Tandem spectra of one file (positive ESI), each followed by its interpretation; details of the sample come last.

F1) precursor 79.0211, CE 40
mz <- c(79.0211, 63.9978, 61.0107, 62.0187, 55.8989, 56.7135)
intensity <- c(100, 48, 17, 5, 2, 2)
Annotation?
Tentatively Dimethyl sulfoxide, C[S+](C)[O-] (C2H6OS, [M+H]+). Estimated probability 0.65. Retention time: 20.2 min.
Ranked candidates for C2H6OS [M+H]+: Dimethyl sulfoxide, C[S+](C)[O-], p=65%; not listed, p=35%
Assigned peaks: m/z 79.0211 precursor; m/z 61.0107 C2H5S+ (H2O lost)

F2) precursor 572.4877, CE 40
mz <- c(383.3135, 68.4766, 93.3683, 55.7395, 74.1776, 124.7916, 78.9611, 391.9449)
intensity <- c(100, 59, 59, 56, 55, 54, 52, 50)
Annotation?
The ion is C33H66NO6+. Much of the strong signal is not assigned to this ion. Retention time: 20.4 min.

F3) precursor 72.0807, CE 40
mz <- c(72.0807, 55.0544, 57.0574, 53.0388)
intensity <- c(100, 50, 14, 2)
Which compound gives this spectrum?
The ion is C4H10N+. Estimated probability 1.00. Retention time: 20.5 min.
Assigned peaks: m/z 72.0807 precursor; m/z 55.0544 C4H7+ (NH3 lost)

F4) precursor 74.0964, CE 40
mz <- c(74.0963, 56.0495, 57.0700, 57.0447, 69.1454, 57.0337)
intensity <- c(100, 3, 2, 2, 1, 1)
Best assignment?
The ion is C4H12N+. Retention time: 20.5 min.

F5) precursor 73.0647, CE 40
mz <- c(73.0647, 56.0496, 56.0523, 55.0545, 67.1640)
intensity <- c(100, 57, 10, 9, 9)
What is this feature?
The ion is C4H9O+. Retention time: 20.5 min.

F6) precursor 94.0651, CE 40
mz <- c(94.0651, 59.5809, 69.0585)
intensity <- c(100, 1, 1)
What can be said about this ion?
Best ion formula, uncertain: C6H8N+. May be an in-source fragment. Retention time: 20.5 min.

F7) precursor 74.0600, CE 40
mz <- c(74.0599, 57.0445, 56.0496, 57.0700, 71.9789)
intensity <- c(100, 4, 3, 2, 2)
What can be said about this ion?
Ion C3H8NO+, likely [M+H]+ of C3H7NO; structure open. The spectrum may be mixed. Retention time: 20.6 min.

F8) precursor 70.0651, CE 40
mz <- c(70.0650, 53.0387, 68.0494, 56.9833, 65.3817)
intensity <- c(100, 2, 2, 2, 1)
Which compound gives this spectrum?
The ion is C4H8N+. Retention time: 20.6 min.

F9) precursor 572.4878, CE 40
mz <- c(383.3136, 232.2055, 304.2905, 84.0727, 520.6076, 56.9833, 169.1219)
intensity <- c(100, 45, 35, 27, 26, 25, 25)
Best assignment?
The ion is C33H66NO6+. Retention time: 20.6 min.

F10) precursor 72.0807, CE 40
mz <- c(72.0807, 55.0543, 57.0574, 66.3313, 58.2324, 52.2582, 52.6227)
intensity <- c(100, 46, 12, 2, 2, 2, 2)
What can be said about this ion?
The ion is C4H10N+. Estimated probability 1.00. Retention time: 20.6 min.
Assigned peaks: m/z 72.0807 precursor; m/z 55.0543 C4H7+ (NH3 lost)

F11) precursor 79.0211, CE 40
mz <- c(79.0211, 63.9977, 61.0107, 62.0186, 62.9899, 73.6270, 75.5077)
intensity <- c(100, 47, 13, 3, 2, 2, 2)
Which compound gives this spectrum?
Tentatively Dimethyl sulfoxide, C[S+](C)[O-] (C2H6OS, [M+H]+). Estimated probability 0.65. Retention time: 20.6 min.
Ranked candidates for C2H6OS [M+H]+: Dimethyl sulfoxide, C[S+](C)[O-], p=65%; not listed, p=35%
Assigned peaks: m/z 79.0211 precursor; m/z 61.0107 C2H5S+ (H2O lost)

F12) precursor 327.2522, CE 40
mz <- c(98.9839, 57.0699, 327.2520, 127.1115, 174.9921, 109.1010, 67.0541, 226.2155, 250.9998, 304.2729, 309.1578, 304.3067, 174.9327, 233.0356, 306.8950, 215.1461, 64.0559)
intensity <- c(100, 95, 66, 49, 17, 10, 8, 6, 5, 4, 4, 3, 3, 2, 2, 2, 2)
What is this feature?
The ion is C19H35O4+. May be an in-source fragment. Estimated probability 0.98. Retention time: 20.7 min.
Assigned peaks: m/z 327.2520 precursor; m/z 127.1115 C8H15O+; m/z 109.1010 C8H13+; m/z 67.0541 C5H7+; m/z 57.0699 C4H9+

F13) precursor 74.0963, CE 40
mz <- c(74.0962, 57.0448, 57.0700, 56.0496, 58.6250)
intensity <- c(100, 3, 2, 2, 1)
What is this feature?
The ion is C4H12N+. Retention time: 20.7 min.

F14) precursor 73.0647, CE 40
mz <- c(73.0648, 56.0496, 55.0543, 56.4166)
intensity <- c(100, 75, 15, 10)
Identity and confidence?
Ion C4H9O+, likely [M+H]+ of C4H8O; structure open. Retention time: 20.7 min.

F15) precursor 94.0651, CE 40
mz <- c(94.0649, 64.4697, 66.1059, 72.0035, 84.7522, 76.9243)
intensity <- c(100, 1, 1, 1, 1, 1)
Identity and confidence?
Best ion formula, uncertain: C6H8N+. This ion alone may not settle the call. Retention time: 20.7 min.

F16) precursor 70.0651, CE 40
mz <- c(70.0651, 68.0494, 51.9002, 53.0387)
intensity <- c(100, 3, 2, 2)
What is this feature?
The ion is C4H8N+. Retention time: 20.8 min.

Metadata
Mass spectrometer: Thermo Q Exactive HF-X Orbitrap
Method: data-dependent MS/MS, positive mode
Run type: pooled QC
Sample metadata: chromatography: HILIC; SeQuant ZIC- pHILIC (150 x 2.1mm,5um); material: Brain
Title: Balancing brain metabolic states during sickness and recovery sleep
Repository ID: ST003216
